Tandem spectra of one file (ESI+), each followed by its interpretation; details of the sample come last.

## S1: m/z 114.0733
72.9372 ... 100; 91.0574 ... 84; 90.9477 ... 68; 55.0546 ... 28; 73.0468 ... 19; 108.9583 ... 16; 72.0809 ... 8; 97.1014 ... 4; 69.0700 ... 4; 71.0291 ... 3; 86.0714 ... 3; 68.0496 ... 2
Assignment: Not annotated. Retention time: 560 s.

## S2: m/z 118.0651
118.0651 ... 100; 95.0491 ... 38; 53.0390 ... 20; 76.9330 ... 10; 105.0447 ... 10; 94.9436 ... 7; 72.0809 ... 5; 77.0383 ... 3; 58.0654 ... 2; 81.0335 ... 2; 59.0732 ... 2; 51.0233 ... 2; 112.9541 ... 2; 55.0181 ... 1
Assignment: Composition C8H8N+; not identified further. Retention time: 561 s.

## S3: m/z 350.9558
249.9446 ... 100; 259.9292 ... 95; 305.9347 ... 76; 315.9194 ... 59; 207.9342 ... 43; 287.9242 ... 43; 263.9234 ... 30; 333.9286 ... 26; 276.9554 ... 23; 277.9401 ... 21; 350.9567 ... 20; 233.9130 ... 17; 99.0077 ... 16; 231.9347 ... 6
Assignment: Reads as inorganic or metal-containing ion. (p = 0.80). Retention time: 562 s.

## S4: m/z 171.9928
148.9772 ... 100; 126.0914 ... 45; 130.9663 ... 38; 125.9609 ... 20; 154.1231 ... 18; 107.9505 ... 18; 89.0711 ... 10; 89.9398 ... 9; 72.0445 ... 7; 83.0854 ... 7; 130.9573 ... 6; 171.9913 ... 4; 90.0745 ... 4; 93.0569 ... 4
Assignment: Likely iron adduct ion: FeC4H8N2O2+. (p = 0.90). Retention time: 562 s.

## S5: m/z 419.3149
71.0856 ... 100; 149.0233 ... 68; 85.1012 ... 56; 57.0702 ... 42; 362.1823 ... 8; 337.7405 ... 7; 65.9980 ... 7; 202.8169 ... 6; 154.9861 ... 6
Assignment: C26H43O4+; most likely C26H42O4 as [M+H]+. No structure assigned. (p = 0.96). Retention time: 563 s.
Fragment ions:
57.0702 C4H9+
71.0856 C5H11+
85.1012 C6H13+
149.0233 C8H5O3+
Candidates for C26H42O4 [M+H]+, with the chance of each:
Diisononyl phthalate, CC(C)CCCCCCOC(=O)c1ccccc1C(=O)OCCCCCCC(C)C 30%
Bis(3,5,5-trimethylhexyl) phthalate, CC(CCOC(=O)c1ccccc1C(=O)OCCC(C)CC(C)(C)C)CC(C)(C)C 5%
bis(2,4-dimethylheptyl) benzene-1,2-dicarboxylate, CCCC(C)CC(C)COC(=O)c1ccccc1C(=O)OCC(C)CC(C)CCC 3%
something else 62%

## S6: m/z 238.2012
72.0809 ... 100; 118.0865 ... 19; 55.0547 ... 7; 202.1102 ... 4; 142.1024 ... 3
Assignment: Unknown. Retention time: 563 s.

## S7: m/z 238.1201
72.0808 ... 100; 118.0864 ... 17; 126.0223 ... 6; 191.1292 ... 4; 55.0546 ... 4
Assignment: Candidate ion formulas, none certain: C9H21NO4P+ 0.33. Small ions: 118.0864 C5H12NO2+, 72.0808 C4H10N+. Retention time: 564 s.

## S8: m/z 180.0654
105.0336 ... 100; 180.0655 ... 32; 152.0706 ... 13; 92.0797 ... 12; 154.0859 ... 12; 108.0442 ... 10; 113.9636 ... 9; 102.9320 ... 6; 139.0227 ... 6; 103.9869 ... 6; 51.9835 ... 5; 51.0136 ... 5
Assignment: [M+H]+ of C9H9NO3, probably Hippuric acid, O=C(O)CNC(=O)c1ccccc1. Likely class: Benzene and substituted derivatives. A better scan would help confirm this. (p = 0.85). Retention time: 566 s.
Fragment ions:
105.0336 C7H5O+ benzoyl
108.0442 C6H6NO+
152.0706 C8H10NO2+
180.0655 C9H10NO3+ (precursor)
Candidates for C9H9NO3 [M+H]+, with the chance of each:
Hippuric acid, O=C(O)CNC(=O)c1ccccc1 85%
something else 15%

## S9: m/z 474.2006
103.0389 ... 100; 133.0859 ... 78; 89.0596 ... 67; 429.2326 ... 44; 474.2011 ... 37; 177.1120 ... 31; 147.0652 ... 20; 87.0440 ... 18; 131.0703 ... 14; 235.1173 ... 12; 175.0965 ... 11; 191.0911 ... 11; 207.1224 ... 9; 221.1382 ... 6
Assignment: Small ions: 147.0652 C6H11O4+, 133.0859 C6H13O3+, 131.0703 C6H11O3+, 103.0389 C4H7O3+, 89.0596 C4H9O2+, 87.0440 C4H7O2+. Often a marker: 133.0859 (polyethylene glycol unit), 89.0596 (polyethylene glycol unit); isomers are possible. Retention time: 566 s.

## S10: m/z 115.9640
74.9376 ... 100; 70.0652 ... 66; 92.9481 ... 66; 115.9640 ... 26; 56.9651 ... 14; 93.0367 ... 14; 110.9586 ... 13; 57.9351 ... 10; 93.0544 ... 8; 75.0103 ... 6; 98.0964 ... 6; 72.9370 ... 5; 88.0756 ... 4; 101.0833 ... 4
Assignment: Likely nickel adduct ion: NiC2H4NO+. (p = 0.82). Retention time: 568 s.

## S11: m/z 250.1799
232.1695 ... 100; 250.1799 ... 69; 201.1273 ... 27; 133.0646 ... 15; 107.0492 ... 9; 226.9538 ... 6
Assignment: [M+H]+ of C15H23NO2; best candidate, uncertain: N,O-Didesvenlafaxine, CNCC(c1ccc(O)cc1)C1(O)CCCCC1. (p = 0.67). Retention time: 569 s.
Fragment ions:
107.0492 C7H7O+
133.0646 C9H9O+
201.1273 C14H17O+
232.1695 C15H22NO+
250.1799 C15H24NO2+ (precursor)
Candidates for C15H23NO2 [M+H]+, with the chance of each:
N,O-Didesvenlafaxine, CNCC(c1ccc(O)cc1)C1(O)CCCCC1 67%
CNCC(O)c1ccc(O)c2c1CCC(C)(C)C2 3%
something else 30%

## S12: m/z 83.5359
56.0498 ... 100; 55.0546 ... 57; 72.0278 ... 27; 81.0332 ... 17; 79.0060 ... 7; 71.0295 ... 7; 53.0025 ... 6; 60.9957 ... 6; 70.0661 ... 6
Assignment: Not annotated. Retention time: 569 s.

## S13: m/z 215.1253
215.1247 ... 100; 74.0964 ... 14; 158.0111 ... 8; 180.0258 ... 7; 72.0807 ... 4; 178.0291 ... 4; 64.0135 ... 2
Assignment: Small ions: 74.0964 C4H12N+, 72.0807 C4H10N+. Retention time: 569 s.

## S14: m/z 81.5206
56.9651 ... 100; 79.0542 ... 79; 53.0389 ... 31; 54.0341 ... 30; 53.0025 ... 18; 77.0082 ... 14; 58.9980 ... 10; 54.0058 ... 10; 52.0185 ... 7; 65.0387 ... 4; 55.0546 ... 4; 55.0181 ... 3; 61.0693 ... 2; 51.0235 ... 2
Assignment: No annotation. Retention time: 570 s.

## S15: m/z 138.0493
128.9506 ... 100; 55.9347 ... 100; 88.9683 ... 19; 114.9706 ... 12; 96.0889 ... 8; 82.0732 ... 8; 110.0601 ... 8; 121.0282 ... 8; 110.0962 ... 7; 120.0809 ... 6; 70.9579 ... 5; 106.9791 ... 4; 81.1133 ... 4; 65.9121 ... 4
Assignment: Unknown. Retention time: 571 s.

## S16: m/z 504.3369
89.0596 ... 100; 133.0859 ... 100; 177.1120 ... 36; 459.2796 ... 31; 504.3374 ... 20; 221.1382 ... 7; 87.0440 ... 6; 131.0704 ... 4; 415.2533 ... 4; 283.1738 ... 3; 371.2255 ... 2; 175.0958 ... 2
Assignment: [M+NH4]+ of C22H46O11; best candidate, uncertain: CCOCCOCCOCCOCCOCCOCCOCCOCCOCCOCCO. Likely class: Organooxygen compounds. (p = 0.64). Retention time: 572 s.
Fragment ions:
87.0440 C4H7O2+
89.0596 C4H9O2+
131.0704 C6H11O3+
133.0859 C6H13O3+
177.1120 C8H17O4+
221.1382 C10H21O5+
459.2796 C20H43O11+
504.3374 C22H50NO11+ (precursor)
Candidates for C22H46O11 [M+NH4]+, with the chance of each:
CCOCCOCCOCCOCCOCCOCCOCCOCCOCCOCCO 64%
OCCOCCOCCOCCOCCCCOCCOCCOCCOCCOCCO 3%
something else 33%

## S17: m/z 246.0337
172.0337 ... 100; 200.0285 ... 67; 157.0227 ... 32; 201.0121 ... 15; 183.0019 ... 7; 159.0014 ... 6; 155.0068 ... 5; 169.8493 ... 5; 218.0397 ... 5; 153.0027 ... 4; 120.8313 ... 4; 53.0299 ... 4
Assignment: Ion formula probably C10H11ClNO4+. The selected precursor is its M+2 isotope peak. Retention time: 573 s.

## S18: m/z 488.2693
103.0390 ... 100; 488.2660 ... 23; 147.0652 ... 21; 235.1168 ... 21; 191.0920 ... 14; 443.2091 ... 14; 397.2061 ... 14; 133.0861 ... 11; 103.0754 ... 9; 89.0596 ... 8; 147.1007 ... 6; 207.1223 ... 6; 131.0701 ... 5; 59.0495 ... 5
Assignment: C20H42NO12+; most likely C20H38O12 as [M+NH4]+. No structure assigned. Likely class: Carboxylic acids and derivatives. (p = 0.88). Retention time: 573 s.
Fragment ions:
59.0495 C3H7O+
89.0596 C4H9O2+
103.0390 C4H7O3+
103.0754 C5H11O2+
131.0701 C6H11O3+
133.0861 C6H13O3+
147.0652 C6H11O4+
147.1007 C7H15O3+
191.0920 C8H15O5+
207.1223 C9H19O5+
235.1168 C10H19O6+
397.2061 C17H33O10+
488.2660 C20H42NO12+ (precursor)
Candidates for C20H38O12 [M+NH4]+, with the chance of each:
CCOC(=O)COCCOCCOCCOCCOCCOCCOCCOCC(=O)O (in silico) 15%
COC(=O)CCOCCOCCOCCOCCOCCOCCOCCOCC(=O)O 13%
COC(=O)COCCOCCOCCOCCOCCOCCOCCOCC(=O)OC 4%
CC(=O)OCCOCCOCCOCCOCCOCCOCCOCCOCC(=O)O 3%
something else 65%

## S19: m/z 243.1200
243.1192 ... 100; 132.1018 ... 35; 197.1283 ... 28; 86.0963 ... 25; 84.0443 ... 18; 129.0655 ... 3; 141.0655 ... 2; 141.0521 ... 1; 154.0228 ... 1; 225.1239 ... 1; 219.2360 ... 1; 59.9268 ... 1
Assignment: Small ions: 132.1018 C6H14NO2+, 86.0963 C5H12N+, 84.0443 C4H6NO+. Often a marker: 86.0963 (leucine or isoleucine immonium), 84.0443 (glutamate or glutamine fragment); isomers are possible. Retention time: 574 s.

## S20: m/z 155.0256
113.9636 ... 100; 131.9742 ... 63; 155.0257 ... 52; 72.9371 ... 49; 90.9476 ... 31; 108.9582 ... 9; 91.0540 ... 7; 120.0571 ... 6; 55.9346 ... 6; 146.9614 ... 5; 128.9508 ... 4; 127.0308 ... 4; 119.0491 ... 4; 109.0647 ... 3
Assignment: Composition C8H8ClO+; not identified further. May be an in-source fragment. Some main peaks are unassigned, so the spectrum may be mixed. Retention time: 574 s.

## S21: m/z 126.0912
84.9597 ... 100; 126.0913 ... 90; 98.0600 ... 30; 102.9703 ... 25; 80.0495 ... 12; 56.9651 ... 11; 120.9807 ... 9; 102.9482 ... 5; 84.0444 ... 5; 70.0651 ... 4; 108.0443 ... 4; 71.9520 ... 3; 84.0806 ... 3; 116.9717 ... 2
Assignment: Composition C7H12NO+; not identified further. A better scan would help confirm this. Retention time: 576 s.

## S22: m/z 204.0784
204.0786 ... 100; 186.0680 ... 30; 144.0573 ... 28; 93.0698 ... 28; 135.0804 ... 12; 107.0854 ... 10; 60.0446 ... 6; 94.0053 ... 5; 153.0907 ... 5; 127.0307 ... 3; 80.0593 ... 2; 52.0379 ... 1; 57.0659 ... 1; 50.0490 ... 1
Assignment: Ion formula probably C9H15ClNO2+. (p = 0.69). Retention time: 577 s.
Fragment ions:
60.0446 C2H6NO+
93.0698 C7H9+
94.0053 C2H5ClNO+
107.0854 C8H11+
127.0307 C7H8Cl+
135.0804 C9H11O+
144.0573 C7H11ClN+
153.0907 C9H13O2+
186.0680 C9H13ClNO+
204.0786 C9H15ClNO2+ (precursor)

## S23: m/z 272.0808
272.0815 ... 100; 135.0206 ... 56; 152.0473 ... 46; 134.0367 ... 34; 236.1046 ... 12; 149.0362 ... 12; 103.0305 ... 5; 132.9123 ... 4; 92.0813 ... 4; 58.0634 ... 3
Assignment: Candidate ion formulas, none certain: C8H20NO5P2+ 0.15. Losses from the precursor: HCl to 236.1046. Retention time: 578 s.

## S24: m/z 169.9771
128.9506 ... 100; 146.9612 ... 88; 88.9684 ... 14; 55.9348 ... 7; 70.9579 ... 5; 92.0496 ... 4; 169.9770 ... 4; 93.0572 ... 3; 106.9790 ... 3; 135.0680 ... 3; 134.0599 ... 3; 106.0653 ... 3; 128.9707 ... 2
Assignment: Reads as inorganic or metal-containing ion. (p = 0.80). Retention time: 579 s.

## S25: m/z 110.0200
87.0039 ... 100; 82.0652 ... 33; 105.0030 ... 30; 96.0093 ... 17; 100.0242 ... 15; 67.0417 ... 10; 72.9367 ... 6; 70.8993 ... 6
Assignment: Likely magnesium adduct ion: MgC2H4N3O+. A better scan would help confirm this. (p = 0.90). Retention time: 580 s.

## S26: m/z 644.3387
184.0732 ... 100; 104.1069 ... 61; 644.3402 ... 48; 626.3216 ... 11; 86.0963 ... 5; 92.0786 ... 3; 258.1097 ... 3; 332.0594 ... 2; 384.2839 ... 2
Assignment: Small ions: 104.1069 C5H14NO+, 86.0963 C5H12N+. Often a marker: 104.1069 (choline); isomers are possible. Retention time: 582 s.

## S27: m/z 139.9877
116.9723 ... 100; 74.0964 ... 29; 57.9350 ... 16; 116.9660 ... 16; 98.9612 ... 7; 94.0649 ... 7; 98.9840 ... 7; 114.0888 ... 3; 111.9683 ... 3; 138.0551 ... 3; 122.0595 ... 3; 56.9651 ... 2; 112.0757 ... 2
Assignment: Reads as inorganic or metal-containing ion. (p = 0.80). Retention time: 582 s.

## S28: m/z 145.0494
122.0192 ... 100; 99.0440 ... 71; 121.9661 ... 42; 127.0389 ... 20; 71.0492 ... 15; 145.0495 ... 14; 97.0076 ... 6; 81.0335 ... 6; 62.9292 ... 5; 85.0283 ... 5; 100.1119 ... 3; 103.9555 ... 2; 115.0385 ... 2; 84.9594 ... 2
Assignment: Composition C6H9O4+; not identified further. May be an in-source fragment. Some main peaks are unassigned, so the spectrum may be mixed. Retention time: 582 s.

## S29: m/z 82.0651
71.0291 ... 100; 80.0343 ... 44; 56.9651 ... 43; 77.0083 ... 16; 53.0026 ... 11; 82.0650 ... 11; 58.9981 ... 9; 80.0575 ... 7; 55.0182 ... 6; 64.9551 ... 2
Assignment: Composition C5H8N+; not identified further. This ion alone may not settle the call. Some main peaks are unassigned, so the spectrum may be mixed. Retention time: 583 s.

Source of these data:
Source: Homo sapiens
Material: serum
Method: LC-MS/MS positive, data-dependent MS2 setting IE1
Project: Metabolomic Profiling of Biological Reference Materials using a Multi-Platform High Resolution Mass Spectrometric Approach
